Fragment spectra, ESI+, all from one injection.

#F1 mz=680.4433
59.0496 (rel. 151) "C3H7O+"
87.0442 (rel. 130) "C4H7O2+"
89.0598 (rel. 999) "C4H9O2+"
101.0598 (rel. 30)
103.0754 (rel. 109) "C5H11O2+"
131.0703 (rel. 35)
133.0859 (rel. 587) "C6H13O3+"
147.1015 (rel. 94) "C7H15O3+"
177.1122 (rel. 137) "C8H17O4+"
191.1276 (rel. 31)
447.3468 (rel. 32)
Call: Ion C30H66NO15+, likely [M+NH4]+ of C30H62O15; structure open. Class: Organooxygen compounds. Confidence 0.86. Retention 169 s.
Possible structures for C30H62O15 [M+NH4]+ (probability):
CCOCCOCCOCCOCCOCCOCCOCCOCCOCCOCCOCCOCCOCCOCCO (43%)
OCCOCCOCCOCCOCCOCCOCCCCOCCOCCOCCOCCOCCOCCOCCO (17%)
not listed (40%)

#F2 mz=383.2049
71.0493 (rel. 65) "C4H7O+"
81.0701 (rel. 68) "C6H9+"
83.0495 (rel. 69) "C5H7O+"
85.0649 (rel. 63) "C5H9O+"
93.0700 (rel. 62) "C7H9+"
95.0492 (rel. 132) "C6H7O+"
95.0857 (rel. 68) "C7H11+"
97.0648 (rel. 84) "C6H9O+"
99.0441 (rel. 266) "C5H7O2+"
101.0600 (rel. 70) "C5H9O2+"
107.0855 (rel. 81) "C8H11+"
109.0649 (rel. 127) "C7H9O+"
111.0803 (rel. 65) "C7H11O+"
119.0856 (rel. 59) "C9H11+"
123.0418 (rel. 173)
123.0805 (rel. 101)
125.0602 (rel. 58) "C7H9O2+"
125.0960 (rel. 97)
127.0755 (rel. 63) "C7H11O2+"
135.0806 (rel. 76) "C9H11O+"
137.0966 (rel. 53) "C9H13O+"
139.0750 (rel. 58) "C8H11O2+"
141.0910 (rel. 57) "C8H13O2+"
149.0958 (rel. 62) "C10H13O+"
153.0914 (rel. 62) "C9H13O2+"
165.0910 (rel. 84) "C10H13O2+"
181.0854 (rel. 83) "C10H13O3+"
183.1018 (rel. 71) "C10H15O3+"
191.1071 (rel. 55) "C12H15O2+ loss of C8H16O5"
195.1013 (rel. 64) "C11H15O3+ loss of C9H16O4"
221.1547 (rel. 54) "C14H21O2+ loss of C6H10O5"
265.1417 (rel. 55)
309.1649 (rel. 58)
325.1631 (rel. 55) "C17H25O6+ loss of C3H6O"
365.1953 (rel. 130) "C20H29O6+ loss of H2O"
383.2042 (rel. 999) "C20H31O7+ (precursor)"
Call: Best ion formula, uncertain: C20H31O7+. A better scan would help confirm this. Confidence 0.70. Retention 169 s.

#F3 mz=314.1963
81.0701 (rel. 384) "C6H9+"
93.0699 (rel. 395) "C7H9+"
95.0491 (rel. 324) "C6H7O+"
95.0856 (rel. 715) "C7H11+"
97.0646 (rel. 270) "C6H9O+"
99.0441 (rel. 661) "C5H7O2+"
107.0492 (rel. 449) "C7H7O+"
107.0855 (rel. 397) "C8H11+"
109.0648 (rel. 401) "C7H9O+"
109.1012 (rel. 245) "C8H13+"
111.0804 (rel. 314) "C7H11O+"
121.1015 (rel. 268)
123.0805 (rel. 405)
125.0598 (rel. 488) "C7H9O2+ loss of C9H19NO3"
125.0962 (rel. 395)
126.0915 (rel. 389) "C7H12NO+ loss of C9H16O4"
127.0752 (rel. 245) "C7H11O2+ loss of C9H17NO3"
133.0648 (rel. 258) "C9H9O+ loss of C7H19NO4"
133.1013 (rel. 294) "C10H13+ loss of C6H15NO5"
135.0805 (rel. 249) "C9H11O+ loss of C7H17NO4"
141.0909 (rel. 242) "C8H13O2+ loss of C8H15NO3"
149.0964 (rel. 311) "C10H13O+ loss of C6H15NO4"
151.0391 (rel. 442) "C8H7O3+ loss of C8H21NO2"
151.1118 (rel. 316) "C10H15O+ loss of C6H13NO4"
153.0914 (rel. 311) "C9H13O2+ loss of C7H15NO3"
167.1066 (rel. 248) "C10H15O2+ loss of C6H13NO3"
173.0963 (rel. 615)
191.1064 (rel. 448)
219.1023 (rel. 834) "C13H15O3+ loss of C3H13NO2"
237.1123 (rel. 685) "C13H17O4+ loss of C3H11NO"
245.0698 (rel. 999)
261.1476 (rel. 309) "C16H21O3+ loss of 2 H2O + NH3"
263.0800 (rel. 545)
279.1586 (rel. 372) "C16H23O4+ loss of H2O + NH3"
283.0963 (rel. 371)
314.1959 (rel. 370) "C16H28NO5+ (precursor)"
Call: Best ion formula, uncertain: C16H28NO5+. A better scan would help confirm this. Confidence 0.71. Retention 170 s.

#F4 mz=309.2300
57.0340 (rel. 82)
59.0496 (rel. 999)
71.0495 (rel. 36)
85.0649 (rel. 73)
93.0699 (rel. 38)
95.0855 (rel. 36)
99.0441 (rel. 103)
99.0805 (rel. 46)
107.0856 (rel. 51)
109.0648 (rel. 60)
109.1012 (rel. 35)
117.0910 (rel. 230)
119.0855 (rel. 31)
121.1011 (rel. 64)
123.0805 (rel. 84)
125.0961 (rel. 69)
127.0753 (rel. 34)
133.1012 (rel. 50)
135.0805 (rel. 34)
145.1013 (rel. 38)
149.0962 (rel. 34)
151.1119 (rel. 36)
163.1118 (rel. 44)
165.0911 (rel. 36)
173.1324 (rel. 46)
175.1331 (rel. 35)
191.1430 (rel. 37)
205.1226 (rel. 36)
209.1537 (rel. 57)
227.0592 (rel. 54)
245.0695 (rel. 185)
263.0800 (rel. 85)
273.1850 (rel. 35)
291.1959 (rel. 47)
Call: Small ions: 107.0856 C8H11+, 85.0649 C5H9O+, 59.0496 C3H7O+, 57.0340 C3H5O+. No formula scored well. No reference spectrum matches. Retention 170 s.

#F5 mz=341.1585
59.0496 (rel. 98) "C3H7O+"
71.0495 (rel. 59) "C4H7O+"
81.0701 (rel. 54) "C6H9+"
85.0649 (rel. 60) "C5H9O+"
87.0441 (rel. 50) "C4H7O2+"
89.0597 (rel. 219) "C4H9O2+"
93.0701 (rel. 50) "C7H9+"
95.0493 (rel. 61) "C6H7O+"
95.0856 (rel. 64) "C7H11+"
97.0648 (rel. 74) "C6H9O+"
99.0441 (rel. 134) "C5H7O2+"
101.0598 (rel. 70) "C5H9O2+"
107.0857 (rel. 65) "C8H11+"
109.0648 (rel. 95) "C7H9O+"
111.0805 (rel. 293) "C7H11O+"
119.0856 (rel. 52) "C9H11+"
121.1008 (rel. 49)
123.0803 (rel. 82)
125.0599 (rel. 58) "C7H9O2+"
125.0960 (rel. 91)
127.0752 (rel. 51) "C7H11O2+"
133.0858 (rel. 105) "C6H13O3+"
135.0804 (rel. 64) "C9H11O+"
137.0600 (rel. 50) "C8H9O2+"
139.0754 (rel. 67) "C8H11O2+"
141.0546 (rel. 69) "C7H9O3+"
149.0962 (rel. 61) "C10H13O+ loss of C5H13NaO6"
153.0907 (rel. 62) "C9H13O2+ loss of C6H13NaO5"
155.1068 (rel. 53) "C9H15O2+ loss of C6H11NaO5"
165.0909 (rel. 64) "C10H13O2+ loss of C5H13NaO5"
169.0496 (rel. 538) "C8H9O4+ loss of C7H17NaO3"
170.0574 (rel. 367) "C8H10O4+•"
207.1379 (rel. 55) "C13H19O2+ loss of C2H7NaO5"
267.1558 (rel. 72) "C13H24NaO4+ loss of C2H2O3"
305.1738 (rel. 61)
341.1572 (rel. 999) "C15H26NaO7+ (precursor)"
Call: Best ion formula, uncertain: C15H26NaO7+. This ion alone may not settle the call. Confidence 0.74. Retention 171 s.

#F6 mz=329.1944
59.0497 (rel. 144) "C3H7O+"
81.0701 (rel. 213) "C6H9+"
93.0698 (rel. 172) "C7H9+"
95.0492 (rel. 172) "C6H7O+"
95.0856 (rel. 214) "C7H11+"
99.0441 (rel. 294) "C5H7O2+"
101.0598 (rel. 165) "C5H9O2+"
107.0856 (rel. 245) "C8H11+"
109.0647 (rel. 193) "C7H9O+"
109.1012 (rel. 171) "C8H13+"
111.0804 (rel. 286) "C7H11O+"
121.1012 (rel. 229)
123.0805 (rel. 210)
125.0599 (rel. 152) "C7H9O2+"
125.0962 (rel. 440)
127.0754 (rel. 232) "C7H11O2+"
135.0805 (rel. 140) "C9H11O+ loss of C8H18O5"
137.0600 (rel. 178) "C8H9O2+ loss of C9H20O4"
137.0961 (rel. 402) "C9H13O+ loss of C8H16O5"
139.0755 (rel. 396) "C8H11O2+ loss of C9H18O4"
139.1121 (rel. 144) "C9H15O+ loss of C8H14O5"
141.0911 (rel. 168) "C8H13O2+ loss of C9H16O4"
147.1166 (rel. 156) "C11H15+ loss of C6H14O6"
149.0962 (rel. 652) "C10H13O+ loss of C7H16O5"
153.0913 (rel. 214) "C9H13O2+ loss of C8H16O4"
155.1069 (rel. 145) "C9H15O2+ loss of C8H14O4"
167.1068 (rel. 999) "C10H15O2+ loss of C7H14O4"
183.1015 (rel. 191) "C10H15O3+ loss of C7H14O3"
195.1016 (rel. 478) "C11H15O3+ loss of C6H14O3"
211.0757 (rel. 153)
263.1639 (rel. 208) "C16H23O3+ loss of CH6O3"
275.1639 (rel. 304) "C17H23O3+ loss of 3 H2O"
281.1745 (rel. 224) "C16H25O4+ loss of CH4O2"
293.1741 (rel. 659) "C17H25O4+ loss of 2 H2O"
311.1829 (rel. 153)
329.1938 (rel. 936) "C17H29O6+ (precursor)"
Call: Ion C17H29O6+, likely [M+H]+ of C17H28O6; structure open. Confidence 0.80. Retention 172 s.

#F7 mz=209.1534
71.0495 (rel. 647) "C4H7O+ loss of C9H14O"
81.0701 (rel. 184) "C6H9+ loss of C7H12O2"
84.9598 (rel. 395)
85.0649 (rel. 117) "C5H9O+ loss of C8H12O"
91.0543 (rel. 108) "C7H7+ loss of C6H14O2"
93.0699 (rel. 274) "C7H9+ loss of C6H12O2"
95.0856 (rel. 186) "C7H11+ loss of C6H10O2"
99.0441 (rel. 463) "C5H7O2+ loss of C8H14"
102.9702 (rel. 100)
105.0699 (rel. 622) "C8H9+ loss of C5H12O2"
107.0855 (rel. 359) "C8H11+ loss of C5H10O2"
109.0648 (rel. 481) "C7H9O+ loss of C6H12O"
109.1013 (rel. 182) "C8H13+ loss of C5H8O2"
119.0856 (rel. 999) "C9H11+ loss of C4H10O2"
121.0648 (rel. 228) "C8H9O+ loss of C5H12O"
121.1012 (rel. 241)
123.0804 (rel. 529)
123.1168 (rel. 200) "C9H15+ loss of C4H6O2"
125.0961 (rel. 180)
131.0855 (rel. 534) "C10H11+ loss of C3H10O2"
133.1012 (rel. 686) "C10H13+ loss of C3H8O2"
135.0805 (rel. 185) "C9H11O+ loss of C4H10O"
143.9969 (rel. 141)
145.1012 (rel. 458) "C11H13+ loss of C2H8O2"
147.1169 (rel. 147) "C11H15+ loss of C2H6O2"
149.0599 (rel. 236)
149.0962 (rel. 360) "C10H13O+ loss of C3H8O"
149.1325 (rel. 195) "C11H17+ loss of C2H4O2"
151.0755 (rel. 302) "C9H11O2+ loss of C4H10"
151.1118 (rel. 504) "C10H15O+ loss of C3H6O"
163.1118 (rel. 402) "C11H15O+ loss of C2H6O"
173.1326 (rel. 487) "C13H17+ loss of 2 H2O"
177.0545 (rel. 133)
191.1067 (rel. 565)
191.1429 (rel. 221) "C13H19O+ loss of H2O"
209.1535 (rel. 142) "C13H21O2+ (precursor)"
Call: Ion C13H21O2+, likely [M+H]+ of C13H20O2; structure open. Confidence 0.82. Retention 174 s.
Possible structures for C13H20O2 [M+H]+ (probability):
CC(=O)C=CC12OC1(C)CCCC2(C)C (4%)
CC(=O)C=CC1C(C)=CC(O)CC1(C)C (4%)
CC(=O)C=CC1C(C)=CCC(O)C1(C)C (3%)
not listed (89%)

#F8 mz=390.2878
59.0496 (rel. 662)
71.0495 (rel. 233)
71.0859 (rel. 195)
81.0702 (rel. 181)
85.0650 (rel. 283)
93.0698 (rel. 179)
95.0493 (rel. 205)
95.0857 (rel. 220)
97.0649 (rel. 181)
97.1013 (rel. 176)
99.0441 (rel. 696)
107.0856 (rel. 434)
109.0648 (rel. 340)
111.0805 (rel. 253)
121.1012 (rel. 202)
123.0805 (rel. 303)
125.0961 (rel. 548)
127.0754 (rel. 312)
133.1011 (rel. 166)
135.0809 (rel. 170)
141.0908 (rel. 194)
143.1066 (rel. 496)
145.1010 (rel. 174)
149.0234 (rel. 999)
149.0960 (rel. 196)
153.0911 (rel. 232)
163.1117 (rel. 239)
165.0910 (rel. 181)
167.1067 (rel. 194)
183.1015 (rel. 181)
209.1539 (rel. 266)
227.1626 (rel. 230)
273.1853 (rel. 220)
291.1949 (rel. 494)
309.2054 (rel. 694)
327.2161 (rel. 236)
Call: Small ions: 145.1010 C11H13+, 135.0809 C9H11O+, 133.1011 C10H13+, 107.0856 C8H11+, 97.1013 C7H13+, 97.0649 C6H9O+, 95.0857 C7H11+, 95.0493 C6H7O+, 93.0698 C7H9+, 85.0650 C5H9O+, 81.0702 C6H9+, 71.0859 C5H11+, 71.0495 C4H7O+, 59.0496 C3H7O+. No formula scored well. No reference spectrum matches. Retention 178 s.

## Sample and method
Organism: Homo sapiens
MS platform: Q Exactive
Study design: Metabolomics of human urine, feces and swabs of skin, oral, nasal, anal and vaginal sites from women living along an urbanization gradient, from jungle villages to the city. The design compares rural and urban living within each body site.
Sample metadata: extract: ethanol-water (9:1); material: anal region; method: C18 positive ESI, Q Exactive; clinical group: healthy
Project: Amerindians UrbanizationGradient
MassIVE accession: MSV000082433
